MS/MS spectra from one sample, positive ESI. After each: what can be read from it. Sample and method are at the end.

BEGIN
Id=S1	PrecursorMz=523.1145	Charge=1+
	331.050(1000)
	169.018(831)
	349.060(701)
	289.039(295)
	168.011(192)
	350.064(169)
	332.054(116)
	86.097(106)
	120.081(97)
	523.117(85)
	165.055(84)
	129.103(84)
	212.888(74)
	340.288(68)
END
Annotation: By mass alone: 129.103 C6H13N2O+, 120.081 C8H10N+, 86.097 C5H12N+. Retention time: 103 s.

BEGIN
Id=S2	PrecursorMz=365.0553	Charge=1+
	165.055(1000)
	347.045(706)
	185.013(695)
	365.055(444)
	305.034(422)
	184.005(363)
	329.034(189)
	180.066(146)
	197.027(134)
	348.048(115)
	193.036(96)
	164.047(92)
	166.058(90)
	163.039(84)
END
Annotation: C14H13N4O6S+; most likely C14H12N4O6S as [M+H]+. No structure assigned. Likely class: Thioethers. Retention time: 106 s.
Peak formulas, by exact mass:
- 163.039: C9H7O3+
- 165.055: C9H9O3+
- 180.066: C9H10NO3+
- 184.005: C5H4N4O2S+•
- 185.013: C5H5N4O2S+
- 193.036: C7H5N4O3+
- 197.027: C9H9O3S+
- 305.034: C12H9N4O4S+ loss of C2H4O2
- 329.034: C14H9N4O4S+ loss of 2 H2O
- 347.045: C14H11N4O5S+ loss of H2O
- 365.055: precursor

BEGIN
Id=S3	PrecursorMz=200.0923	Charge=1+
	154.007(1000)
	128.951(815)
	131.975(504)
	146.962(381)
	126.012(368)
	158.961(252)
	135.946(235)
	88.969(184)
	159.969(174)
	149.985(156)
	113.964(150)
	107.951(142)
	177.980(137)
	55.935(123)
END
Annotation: Best ion formula, uncertain: C9H14NO4+. Much of the strong signal is not assigned to this ion. Retention time: 100 s.

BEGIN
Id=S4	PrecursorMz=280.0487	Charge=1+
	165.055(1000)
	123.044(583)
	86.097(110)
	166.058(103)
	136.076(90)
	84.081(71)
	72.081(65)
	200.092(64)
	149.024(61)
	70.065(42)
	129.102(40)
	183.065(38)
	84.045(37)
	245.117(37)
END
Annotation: By mass alone: 136.076 C8H10NO+, 123.044 C7H7O2+, 86.097 C5H12N+, 84.081 C5H10N+, 72.081 C4H10N+. Formula candidates: C12H11ClN3O3+ (score 0.09, explains 68%). Retention time: 98 s.

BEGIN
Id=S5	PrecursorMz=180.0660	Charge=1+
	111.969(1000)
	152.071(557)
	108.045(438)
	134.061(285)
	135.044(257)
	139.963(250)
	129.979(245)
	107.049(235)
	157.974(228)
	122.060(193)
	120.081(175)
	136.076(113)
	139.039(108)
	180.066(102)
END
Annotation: The ion is C9H10NO3+. A better scan would help confirm this. Retention time: 97 s.
Ranked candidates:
- 0.08 2-[2-formyl-5-(hydroxymethyl)pyrrol-1-yl]propanoic acid, CC(C(=O)O)n1c(C=O)ccc1CO as [M+H-H2O]+ (in silico)
- 0.07 CC1C(=O)OCc2ccc(C=O)n21 as [M+H]+
- 0.85 other
Peak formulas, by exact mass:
- 107.049: C7H7O+ loss of C2H3NO2
- 108.045: C6H6NO+ loss of C3H4O2
- 122.060: C7H8NO+ loss of C2H2O2
- 134.061: C8H8NO+ loss of CH2O2
- 135.044: C8H7O2+ loss of CH3NO
- 136.076: C8H10NO+ loss of CO2
- 139.039: C7H7O3+ loss of C2H3N
- 152.071: C8H10NO2+ loss of CO
- 180.066: precursor

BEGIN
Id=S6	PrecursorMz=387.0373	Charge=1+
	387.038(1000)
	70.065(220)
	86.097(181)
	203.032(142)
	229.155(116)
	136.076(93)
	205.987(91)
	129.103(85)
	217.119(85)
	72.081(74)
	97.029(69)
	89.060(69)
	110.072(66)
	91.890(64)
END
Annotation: Best ion formula, uncertain: C14H12N4NaO6S+. This ion alone may not settle the call. Retention time: 106 s.

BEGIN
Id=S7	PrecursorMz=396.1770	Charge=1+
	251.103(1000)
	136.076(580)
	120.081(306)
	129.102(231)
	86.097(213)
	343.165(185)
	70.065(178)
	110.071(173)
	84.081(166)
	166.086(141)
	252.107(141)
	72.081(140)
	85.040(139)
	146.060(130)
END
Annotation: Tentatively Asp-Tyr-Val, CC(C)C(NC(=O)C(Cc1ccc(O)cc1)NC(=O)C(N)CC(=O)O)C(=O)O or a related isomer (C18H25N3O7, [M+H]+). Retention time: 111 s.
Ranked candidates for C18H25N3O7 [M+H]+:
- 0.60 Asp-Tyr-Val, CC(C)C(NC(=O)C(Cc1ccc(O)cc1)NC(=O)C(N)CC(=O)O)C(=O)O
- 0.04 Tyr-Asp-Val, CC(C)C(NC(=O)C(CC(=O)O)NC(=O)C(N)Cc1ccc(O)cc1)C(=O)O
- 0.36 other
Peak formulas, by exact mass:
- 70.065: C4H8N+
- 72.081: C4H10N+
- 84.081: C5H10N+
- 85.040: C3H5N2O+
- 86.097: C5H12N+
- 110.071: C5H8N3+
- 120.081: C8H10N+
- 129.102: C6H13N2O+
- 136.076: C8H10NO+
- 146.060: C9H8NO+
- 166.086: C9H12NO2+
- 251.103: C12H15N2O4+

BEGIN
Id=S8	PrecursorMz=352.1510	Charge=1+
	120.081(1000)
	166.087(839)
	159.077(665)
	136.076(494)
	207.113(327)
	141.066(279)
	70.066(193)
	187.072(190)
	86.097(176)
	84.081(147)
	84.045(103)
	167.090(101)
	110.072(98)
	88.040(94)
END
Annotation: [M+H]+ of C16H21N3O6; probably Glu-Gly-Phe, NC(CCC(=O)O)C(=O)NCC(=O)NC(Cc1ccccc1)C(=O)O or a near isomer. Likely class: Polypeptides. Retention time: 101 s.
Ranked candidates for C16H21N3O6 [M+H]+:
- 0.73 Glu-Gly-Phe, NC(CCC(=O)O)C(=O)NCC(=O)NC(Cc1ccccc1)C(=O)O
- 0.27 other
Peak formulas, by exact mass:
- 70.066: C4H8N+
- 84.045: C4H6NO+
- 84.081: C5H10N+
- 86.097: C5H12N+
- 88.040: C3H6NO2+
- 110.072: C5H8N3+
- 120.081: C8H10N+
- 136.076: C8H10NO+
- 141.066: C6H9N2O2+
- 159.077: C6H11N2O3+
- 166.087: C9H12NO2+
- 187.072: C7H11N2O4+
- 207.113: C11H15N2O2+

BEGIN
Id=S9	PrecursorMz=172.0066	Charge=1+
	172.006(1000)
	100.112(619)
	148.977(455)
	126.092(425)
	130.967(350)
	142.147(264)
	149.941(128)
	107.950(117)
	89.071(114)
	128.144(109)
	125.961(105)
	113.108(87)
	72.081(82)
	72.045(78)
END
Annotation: Not annotated. Retention time: 97 s.

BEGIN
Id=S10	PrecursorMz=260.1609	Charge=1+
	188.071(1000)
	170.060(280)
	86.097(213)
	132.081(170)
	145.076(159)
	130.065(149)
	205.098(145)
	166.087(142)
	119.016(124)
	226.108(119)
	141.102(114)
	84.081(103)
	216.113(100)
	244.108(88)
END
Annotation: Best ion formula, uncertain: C11H22N3O4+. Much of the strong signal is not assigned to this ion. Retention time: 108 s.

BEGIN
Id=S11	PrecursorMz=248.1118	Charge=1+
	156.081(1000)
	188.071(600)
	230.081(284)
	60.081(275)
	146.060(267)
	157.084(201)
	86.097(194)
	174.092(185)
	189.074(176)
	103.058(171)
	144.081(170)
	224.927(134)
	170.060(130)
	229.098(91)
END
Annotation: By mass alone: 156.081 C11H10N+, 144.081 C10H10N+, 86.097 C5H12N+, 60.081 C3H10N+. Often a marker: 86.097 (leucine or isoleucine immonium); isomers are possible. Retention time: 102 s.

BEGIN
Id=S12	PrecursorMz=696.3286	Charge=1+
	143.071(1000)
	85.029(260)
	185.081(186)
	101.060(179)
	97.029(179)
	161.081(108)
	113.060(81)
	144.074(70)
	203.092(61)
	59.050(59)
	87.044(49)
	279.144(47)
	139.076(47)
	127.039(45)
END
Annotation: Best ion formula, uncertain: C27H54NO19+. Retention time: 117 s.
Peak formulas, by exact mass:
- 59.050: C3H7O+
- 85.029: C4H5O2+
- 87.044: C4H7O2+
- 97.029: C5H5O2+
- 101.060: C5H9O2+
- 113.060: C6H9O2+
- 127.039: C6H7O3+
- 139.076: C8H11O2+
- 143.071: C7H11O3+
- 161.081: C7H13O4+
- 185.081: C9H13O4+
- 203.092: C9H15O5+
- 279.144: C12H23O7+

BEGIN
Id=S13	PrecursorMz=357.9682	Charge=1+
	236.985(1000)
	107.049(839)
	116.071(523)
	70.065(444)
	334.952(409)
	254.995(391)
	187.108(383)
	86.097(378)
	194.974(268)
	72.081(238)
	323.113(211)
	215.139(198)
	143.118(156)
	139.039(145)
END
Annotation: By mass alone: 143.118 C7H15N2O+, 139.039 C7H7O3+, 116.071 C5H10NO2+, 107.049 C7H7O+, 86.097 C5H12N+, 72.081 C4H10N+, 70.065 C4H8N+. Often a marker: 86.097 (leucine or isoleucine immonium), 70.065 (proline immonium); isomers are possible. Retention time: 96 s.

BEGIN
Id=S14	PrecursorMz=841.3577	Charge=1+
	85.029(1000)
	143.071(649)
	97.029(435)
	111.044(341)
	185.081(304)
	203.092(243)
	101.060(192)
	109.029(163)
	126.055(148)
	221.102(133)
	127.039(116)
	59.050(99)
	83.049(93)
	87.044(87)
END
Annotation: By mass alone: 143.071 C7H11O3+, 127.039 C6H7O3+, 126.055 C6H8NO2+, 111.044 C6H7O2+, 109.029 C6H5O2+, 101.060 C5H9O2+, 97.029 C5H5O2+, 87.044 C4H7O2+, 85.029 C4H5O2+, 83.049 C5H7O+, 59.050 C3H7O+. Retention time: 116 s.

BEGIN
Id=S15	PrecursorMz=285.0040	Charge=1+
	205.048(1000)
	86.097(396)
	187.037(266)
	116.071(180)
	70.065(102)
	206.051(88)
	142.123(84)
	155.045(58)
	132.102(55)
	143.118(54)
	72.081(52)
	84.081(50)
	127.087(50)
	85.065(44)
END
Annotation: Mass differences fit SO3 to 205.048. By mass alone: 72.081 C4H10N+, 70.065 C4H8N+. Retention time: 100 s.

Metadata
Species: Homo sapiens
MS platform: Q Exactive
Preparation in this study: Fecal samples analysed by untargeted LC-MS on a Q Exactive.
Clinical group: inflammatory bowel disease
Material: feces
Dataset: IBD Stool Samples Metabolomics
